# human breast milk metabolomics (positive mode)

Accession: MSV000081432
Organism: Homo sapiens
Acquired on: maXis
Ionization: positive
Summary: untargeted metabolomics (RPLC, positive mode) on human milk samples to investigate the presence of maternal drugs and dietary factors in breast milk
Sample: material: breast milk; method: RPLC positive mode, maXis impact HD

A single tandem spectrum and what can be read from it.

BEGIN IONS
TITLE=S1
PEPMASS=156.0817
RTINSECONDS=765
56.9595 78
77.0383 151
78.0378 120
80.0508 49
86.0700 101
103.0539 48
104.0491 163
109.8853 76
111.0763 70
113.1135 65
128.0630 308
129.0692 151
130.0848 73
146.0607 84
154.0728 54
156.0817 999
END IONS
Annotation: Likely formula C11H9N ([M+H]+, ion C11H10N+).
Chance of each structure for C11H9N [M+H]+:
- 4-phenylpyridine, c1ccc(-c2ccncc2)cc1 (0.22)
- 2-Phenylpyridine, c1ccc(-c2ccccn2)cc1 (0.10)
- 4-phenylpenta-2,4-dienenitrile, C=C(C=CC#N)c1ccccc1 (0.04)
- not listed (0.64)
